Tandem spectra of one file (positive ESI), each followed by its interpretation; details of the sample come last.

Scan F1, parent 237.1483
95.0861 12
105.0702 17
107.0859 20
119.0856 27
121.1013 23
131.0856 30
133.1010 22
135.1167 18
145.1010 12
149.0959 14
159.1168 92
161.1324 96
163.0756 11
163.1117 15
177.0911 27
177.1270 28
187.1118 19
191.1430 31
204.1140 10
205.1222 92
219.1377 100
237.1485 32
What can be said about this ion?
C14H21O3+; most likely C14H20O3 as [M+H]+. No structure assigned. Observed at 571 s.
Peak assignments: 237.1485 precursor; 219.1377 C14H19O2+ loss of H2O; 205.1222 C13H17O2+ loss of CH4O; 191.1430 C13H19O+ loss of CH2O2; 187.1118 C13H15O+ loss of CH6O2; 177.1270 C12H17O+ loss of C2H4O2; 177.0911 C11H13O2+ loss of C3H8O; 163.1117 C11H15O+ loss of C3H6O2; 163.0756 C10H11O2+ loss of C4H10O; 161.1324 C12H17+ loss of C2H4O3; 159.1168 C12H15+ loss of C2H6O3; 149.0959 C10H13O+ loss of C4H8O2; 145.1010 C11H13+ loss of C3H8O3; 135.1167 C10H15+; 133.1010 C10H13+; 131.0856 C10H11+; 121.1013 C9H13+; 119.0856 C9H11+; 107.0859 C8H11+; 105.0702 C8H9+; 95.0861 C7H11+

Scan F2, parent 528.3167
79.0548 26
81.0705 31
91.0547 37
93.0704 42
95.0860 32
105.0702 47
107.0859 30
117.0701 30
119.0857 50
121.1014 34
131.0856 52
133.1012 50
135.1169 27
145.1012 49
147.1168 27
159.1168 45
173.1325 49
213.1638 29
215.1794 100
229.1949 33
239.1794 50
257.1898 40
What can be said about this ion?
Best ion formula, uncertain: C27H46NO9+. Observed at 579 s.
Peak assignments: 257.1898 C18H25O+; 239.1794 C18H23+; 229.1949 C17H25+; 215.1794 C16H23+; 213.1638 C16H21+; 173.1325 C13H17+; 159.1168 C12H15+; 147.1168 C11H15+; 145.1012 C11H13+; 135.1169 C10H15+; 133.1012 C10H13+; 131.0856 C10H11+; 121.1014 C9H13+; 119.0857 C9H11+; 117.0701 C9H9+; 107.0859 C8H11+; 105.0702 C8H9+; 95.0860 C7H11+; 93.0704 C7H9+; 91.0547 C7H7+; 81.0705 C6H9+; 79.0548 C6H7+

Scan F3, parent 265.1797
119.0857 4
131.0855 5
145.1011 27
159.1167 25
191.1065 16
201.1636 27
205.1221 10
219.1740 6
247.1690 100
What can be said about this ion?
C16H25O3+; most likely C16H24O3 as [M+H]+. No structure assigned. Observed at 568 s.
Peak assignments: 205.1221 C13H17O2+ loss of C3H8O; 201.1636 C15H21+ loss of CH2O2 + H2O; 191.1065 C12H15O2+ loss of C4H10O; 159.1167 C12H15+; 145.1011 C11H13+; 131.0855 C10H11+; 119.0857 C9H11+

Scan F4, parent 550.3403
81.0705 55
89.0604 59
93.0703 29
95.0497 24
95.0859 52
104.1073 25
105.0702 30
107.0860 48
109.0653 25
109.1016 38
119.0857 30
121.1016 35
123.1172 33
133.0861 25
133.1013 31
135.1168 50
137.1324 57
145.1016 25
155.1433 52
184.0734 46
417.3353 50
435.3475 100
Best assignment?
By mass alone: 155.1433 C10H19O+, 145.1016 C11H13+, 137.1324 C10H17+, 135.1168 C10H15+, 133.1013 C10H13+, 133.0861 C6H13O3+, 123.1172 C9H15+, 121.1016 C9H13+, 119.0857 C9H11+, 109.1016 C8H13+, 109.0653 C7H9O+, 107.0860 C8H11+, 105.0702 C8H9+, 104.1073 C5H14NO+, 95.0859 C7H11+, 95.0497 C6H7O+, 93.0703 C7H9+, 89.0604 C4H9O2+, 81.0705 C6H9+. Possible markers: 133.0861 (polyethylene glycol unit), 104.1073 (choline), 89.0604 (polyethylene glycol unit). Observed at 578 s.

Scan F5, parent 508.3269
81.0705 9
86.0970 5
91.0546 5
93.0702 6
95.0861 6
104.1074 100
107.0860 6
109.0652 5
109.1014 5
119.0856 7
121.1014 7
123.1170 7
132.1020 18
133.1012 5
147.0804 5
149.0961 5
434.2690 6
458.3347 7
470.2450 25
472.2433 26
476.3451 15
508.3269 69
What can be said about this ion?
Best ion formula, uncertain: C28H46NO7+. A better scan would help confirm this. Observed at 574 s.
Peak assignments: 508.3269 precursor; 149.0961 C10H13O+; 147.0804 C10H11O+; 133.1012 C10H13+; 132.1020 C6H14NO2+; 123.1170 C9H15+; 121.1014 C9H13+; 119.0856 C9H11+; 109.1014 C8H13+; 109.0652 C7H9O+; 107.0860 C8H11+; 104.1074 C5H14NO+; 95.0861 C7H11+; 93.0702 C7H9+; 91.0546 C7H7+; 86.0970 C5H12N+; 81.0705 C6H9+

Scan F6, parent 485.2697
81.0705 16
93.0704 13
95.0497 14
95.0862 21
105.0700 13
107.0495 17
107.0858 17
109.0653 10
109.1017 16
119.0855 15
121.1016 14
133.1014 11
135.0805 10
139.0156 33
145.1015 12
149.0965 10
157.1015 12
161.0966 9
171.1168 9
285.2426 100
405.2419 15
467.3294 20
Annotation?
By mass alone: 157.1015 C12H13+, 149.0965 C10H13O+, 145.1015 C11H13+, 135.0805 C9H11O+, 133.1014 C10H13+, 121.1016 C9H13+, 119.0855 C9H11+, 109.1017 C8H13+, 109.0653 C7H9O+, 107.0858 C8H11+, 107.0495 C7H7O+, 105.0700 C8H9+, 95.0862 C7H11+, 95.0497 C6H7O+, 93.0704 C7H9+, 81.0705 C6H9+. Observed at 583 s.

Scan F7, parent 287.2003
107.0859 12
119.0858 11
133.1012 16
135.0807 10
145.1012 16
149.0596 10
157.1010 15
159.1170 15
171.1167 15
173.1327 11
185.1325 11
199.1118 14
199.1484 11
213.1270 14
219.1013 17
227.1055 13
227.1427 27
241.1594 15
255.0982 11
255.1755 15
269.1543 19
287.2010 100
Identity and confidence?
Composition C19H27O2+; not identified further. Observed at 589 s.
Peak assignments: 287.2010 precursor; 255.1755 C18H23O+ loss of CH4O; 241.1594 C17H21O+ loss of C2H6O; 199.1484 C15H19+ loss of C4H8O2; 199.1118 C14H15O+ loss of C5H12O; 185.1325 C14H17+; 173.1327 C13H17+; 171.1167 C13H15+; 159.1170 C12H15+; 157.1010 C12H13+; 149.0596 C9H9O2+; 145.1012 C11H13+; 135.0807 C9H11O+; 133.1012 C10H13+; 119.0858 C9H11+; 107.0859 C8H11+

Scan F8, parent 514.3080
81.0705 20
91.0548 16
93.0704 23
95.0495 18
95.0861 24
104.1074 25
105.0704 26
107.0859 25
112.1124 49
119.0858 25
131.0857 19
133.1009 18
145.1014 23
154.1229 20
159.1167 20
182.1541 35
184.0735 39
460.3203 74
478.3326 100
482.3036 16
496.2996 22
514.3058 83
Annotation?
Precursor loses H2O to 496.2996, HCl to 478.3326. By mass alone: 154.1229 C9H16NO+, 145.1014 C11H13+, 131.0857 C10H11+, 119.0858 C9H11+, 112.1124 C7H14N+, 107.0859 C8H11+, 105.0704 C8H9+, 104.1074 C5H14NO+, 95.0861 C7H11+, 95.0495 C6H7O+, 93.0704 C7H9+, 91.0548 C7H7+, 81.0705 C6H9+. Possible markers: 104.1074 (choline), 91.0548 (benzyl or tropylium). Observed at 576 s.

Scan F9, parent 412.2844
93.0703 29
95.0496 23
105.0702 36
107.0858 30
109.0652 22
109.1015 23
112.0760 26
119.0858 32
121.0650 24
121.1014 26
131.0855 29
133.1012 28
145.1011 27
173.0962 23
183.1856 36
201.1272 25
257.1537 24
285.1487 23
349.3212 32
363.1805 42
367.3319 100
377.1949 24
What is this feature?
Best ion formula, uncertain: C26H38NO3+. A better scan would help confirm this. Observed at 572 s.
Peak assignments: 285.1487 C18H21O3+; 257.1537 C17H21O2+; 201.1272 C14H17O+; 173.0962 C12H13O+; 145.1011 C11H13+; 133.1012 C10H13+; 131.0855 C10H11+; 121.1014 C9H13+; 121.0650 C8H9O+; 119.0858 C9H11+; 112.0760 C6H10NO+; 109.1015 C8H13+; 109.0652 C7H9O+; 107.0858 C8H11+; 105.0702 C8H9+; 95.0496 C6H7O+; 93.0703 C7H9+

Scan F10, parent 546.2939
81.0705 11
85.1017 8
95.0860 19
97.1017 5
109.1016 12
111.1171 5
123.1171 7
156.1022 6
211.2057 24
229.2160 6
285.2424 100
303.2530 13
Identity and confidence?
A weak lead: SQMG 14:0, C23H44O11S, [M+NH4]+. Observed at 583 s.
Peak assignments: 303.2530 C17H35O4+; 285.2424 C17H33O3+; 229.2160 C14H29O2+; 211.2057 C14H27O+; 156.1022 C8H14NO2+; 123.1171 C9H15+; 111.1171 C8H15+; 109.1016 C8H13+; 97.1017 C7H13+; 95.0860 C7H11+; 85.1017 C6H13+; 81.0705 C6H9+

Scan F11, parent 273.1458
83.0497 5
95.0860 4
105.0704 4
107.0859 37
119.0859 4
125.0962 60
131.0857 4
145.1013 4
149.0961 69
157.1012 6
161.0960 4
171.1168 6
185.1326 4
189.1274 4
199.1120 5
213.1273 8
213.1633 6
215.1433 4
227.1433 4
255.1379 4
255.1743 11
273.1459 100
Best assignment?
C15H22NaO3+; most likely C15H22O3 as [M+Na]+. No structure assigned. Another ion of the same compound would help confirm this. Observed at 574 s.
Peak assignments: 273.1459 precursor; 215.1433 C15H19O+ loss of H3NaO2; 213.1273 C15H17O+ loss of H5NaO2; 199.1120 C14H15O+ loss of CH7NaO2; 189.1274 C13H17O+ loss of C2H5NaO2; 185.1326 C14H17+ loss of CH5NaO3; 171.1168 C13H15+; 161.0960 C11H13O+; 157.1012 C12H13+; 149.0961 C10H13O+; 145.1013 C11H13+; 131.0857 C10H11+; 125.0962 C8H13O+; 119.0859 C9H11+; 107.0859 C8H11+; 105.0704 C8H9+; 95.0860 C7H11+; 83.0497 C5H7O+

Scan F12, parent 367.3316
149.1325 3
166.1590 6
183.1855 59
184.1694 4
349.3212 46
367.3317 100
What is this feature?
[M+H]+ of C22H42N2O2, probably 1,13-diazacyclotetracosane-2,14-dione, O=C1CCCCCCCCCCNC(=O)CCCCCCCCCCN1. Likely class: Lactams. Observed at 572 s.
Chance of each structure for C22H42N2O2 [M+H]+: 1,13-diazacyclotetracosane-2,14-dione, O=C1CCCCCCCCCCNC(=O)CCCCCCCCCCN1 0.77; something else 0.23
Peak assignments: 367.3317 precursor; 184.1694 C11H22NO+; 183.1855 C11H23N2+; 166.1590 C11H20N+; 149.1325 C11H17+

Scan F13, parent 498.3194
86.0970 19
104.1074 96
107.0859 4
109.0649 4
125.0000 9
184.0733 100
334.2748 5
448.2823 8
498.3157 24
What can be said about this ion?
A weak lead: LPC 15:0;O, C23H48NO8P, [M+H]+. Observed at 567 s.
Peak assignments: 498.3157 precursor; 448.2823 C22H43NO6P+ loss of CH6O2; 334.2748 C21H36NO2+; 184.0733 C5H15NO4P+; 125.0000 C2H6O4P+; 109.0649 C7H9O+; 107.0859 C8H11+; 104.1074 C5H14NO+; 86.0970 C5H12N+

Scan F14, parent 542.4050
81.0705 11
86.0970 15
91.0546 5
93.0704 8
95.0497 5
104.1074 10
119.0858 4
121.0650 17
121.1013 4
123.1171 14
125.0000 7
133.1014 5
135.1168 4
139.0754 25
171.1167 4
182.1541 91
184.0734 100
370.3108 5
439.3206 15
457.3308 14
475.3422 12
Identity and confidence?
By mass alone: 133.1014 C10H13+, 123.1171 C9H15+, 121.0650 C8H9O+, 104.1074 C5H14NO+, 95.0497 C6H7O+, 93.0704 C7H9+, 86.0970 C5H12N+, 81.0705 C6H9+. Observed at 584 s.

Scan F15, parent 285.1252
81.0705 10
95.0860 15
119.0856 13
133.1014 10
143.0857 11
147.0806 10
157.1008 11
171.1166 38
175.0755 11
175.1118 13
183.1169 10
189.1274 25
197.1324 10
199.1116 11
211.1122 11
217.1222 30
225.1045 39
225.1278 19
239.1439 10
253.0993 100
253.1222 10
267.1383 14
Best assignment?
Best ion formula, uncertain: C15H22ClO3+. Observed at 578 s.
Peak assignments: 253.0993 C14H18ClO2+ loss of CH4O; 225.1045 C13H18ClO+ loss of C2H4O2; 217.1222 C14H17O2+ loss of CH5ClO; 199.1116 C14H15O+ loss of CH7ClO2; 197.1324 C15H17+ loss of H5ClO3; 189.1274 C13H17O+ loss of C2H5ClO2; 183.1169 C14H15+; 175.1118 C12H15O+; 171.1166 C13H15+; 157.1008 C12H13+; 147.0806 C10H11O+; 143.0857 C11H11+; 133.1014 C10H13+; 119.0856 C9H11+; 95.0860 C7H11+; 81.0705 C6H9+

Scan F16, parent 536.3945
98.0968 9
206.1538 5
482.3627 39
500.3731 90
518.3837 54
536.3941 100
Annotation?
Composition C31H54NO6+; not identified further. Observed at 575 s.

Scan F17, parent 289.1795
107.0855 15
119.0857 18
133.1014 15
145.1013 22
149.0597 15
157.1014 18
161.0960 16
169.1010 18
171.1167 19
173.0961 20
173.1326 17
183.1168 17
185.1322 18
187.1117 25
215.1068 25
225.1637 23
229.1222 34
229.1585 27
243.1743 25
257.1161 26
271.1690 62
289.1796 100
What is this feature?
Composition C18H25O3+; not identified further. Observed at 581 s.
Peak assignments: 289.1796 precursor; 243.1743 C17H23O+ loss of CH2O2; 229.1585 C16H21O+ loss of C2H4O2; 229.1222 C15H17O2+ loss of C3H8O; 225.1637 C17H21+ loss of CH2O2 + H2O; 215.1068 C14H15O2+ loss of C4H10O; 187.1117 C13H15O+; 185.1322 C14H17+; 183.1168 C14H15+; 173.1326 C13H17+; 173.0961 C12H13O+; 171.1167 C13H15+; 169.1010 C13H13+; 161.0960 C11H13O+; 157.1014 C12H13+; 149.0597 C9H9O2+; 145.1013 C11H13+; 133.1014 C10H13+; 119.0857 C9H11+; 107.0855 C8H11+

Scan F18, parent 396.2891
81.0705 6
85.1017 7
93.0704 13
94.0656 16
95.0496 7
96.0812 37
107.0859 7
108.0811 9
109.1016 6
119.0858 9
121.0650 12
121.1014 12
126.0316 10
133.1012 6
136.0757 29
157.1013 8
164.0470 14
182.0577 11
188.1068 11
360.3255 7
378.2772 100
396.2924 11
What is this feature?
Composition C26H38NO2+; not identified further. Observed at 584 s.
Peak assignments: 396.2924 precursor; 188.1068 C12H14NO+; 157.1013 C12H13+; 136.0757 C8H10NO+; 133.1012 C10H13+; 121.1014 C9H13+; 121.0650 C8H9O+; 119.0858 C9H11+; 109.1016 C8H13+; 108.0811 C7H10N+; 107.0859 C8H11+; 96.0812 C6H10N+; 95.0496 C6H7O+; 94.0656 C6H8N+; 93.0704 C7H9+; 85.1017 C6H13+; 81.0705 C6H9+

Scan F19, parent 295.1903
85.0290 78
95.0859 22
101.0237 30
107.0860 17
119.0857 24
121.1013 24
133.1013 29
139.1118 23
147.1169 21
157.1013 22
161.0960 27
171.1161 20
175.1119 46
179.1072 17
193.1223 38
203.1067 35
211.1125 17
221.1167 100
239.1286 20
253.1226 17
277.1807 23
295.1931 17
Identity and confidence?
Composition C17H27O4+; not identified further. A better scan would help confirm this. Observed at 576 s.
Peak assignments: 295.1931 precursor; 277.1807 C17H25O3+ loss of H2O; 239.1286 C13H19O4+ loss of C4H8; 211.1125 C15H15O+ loss of C2H12O3; 193.1223 C12H17O2+; 179.1072 C11H15O2+; 175.1119 C12H15O+; 161.0960 C11H13O+; 157.1013 C12H13+; 147.1169 C11H15+; 139.1118 C9H15O+; 133.1013 C10H13+; 121.1013 C9H13+; 119.0857 C9H11+; 107.0860 C8H11+; 101.0237 C4H5O3+; 95.0859 C7H11+; 85.0290 C4H5O2+

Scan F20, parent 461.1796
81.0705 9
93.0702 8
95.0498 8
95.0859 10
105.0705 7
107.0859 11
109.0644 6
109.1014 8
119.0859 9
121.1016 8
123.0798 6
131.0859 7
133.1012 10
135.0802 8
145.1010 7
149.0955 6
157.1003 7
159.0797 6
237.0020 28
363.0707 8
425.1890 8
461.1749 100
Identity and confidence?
By mass alone: 133.1012 C10H13+, 131.0859 C10H11+, 121.1016 C9H13+, 119.0859 C9H11+, 109.1014 C8H13+, 107.0859 C8H11+, 105.0705 C8H9+, 95.0859 C7H11+, 95.0498 C6H7O+, 93.0702 C7H9+, 81.0705 C6H9+. Observed at 575 s.

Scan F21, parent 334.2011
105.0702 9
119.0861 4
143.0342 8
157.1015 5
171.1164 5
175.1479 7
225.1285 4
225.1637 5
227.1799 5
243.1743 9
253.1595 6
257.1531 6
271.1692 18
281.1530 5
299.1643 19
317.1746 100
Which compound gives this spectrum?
C19H28NO4+; most likely C19H24O4 as [M+NH4]+. No structure assigned. Observed at 569 s.

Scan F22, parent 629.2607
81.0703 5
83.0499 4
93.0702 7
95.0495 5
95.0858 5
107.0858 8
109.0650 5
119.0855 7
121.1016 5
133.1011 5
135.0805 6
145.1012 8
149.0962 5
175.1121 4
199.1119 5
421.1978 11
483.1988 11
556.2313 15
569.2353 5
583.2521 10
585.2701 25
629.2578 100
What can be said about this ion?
By mass alone: 149.0962 C10H13O+, 145.1012 C11H13+, 135.0805 C9H11O+, 133.1011 C10H13+, 121.1016 C9H13+, 119.0855 C9H11+, 109.0650 C7H9O+, 107.0858 C8H11+, 95.0858 C7H11+, 95.0495 C6H7O+, 93.0702 C7H9+, 83.0499 C5H7O+, 81.0703 C6H9+. Observed at 569 s.

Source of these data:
Source given for the study: environmental samples
MS platform: Q Exactive
Preparation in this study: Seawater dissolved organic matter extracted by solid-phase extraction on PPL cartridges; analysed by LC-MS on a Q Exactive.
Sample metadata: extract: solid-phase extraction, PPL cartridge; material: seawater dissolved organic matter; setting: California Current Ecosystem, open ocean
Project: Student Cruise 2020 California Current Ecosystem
Keywords: DOM, Ocean, CCE
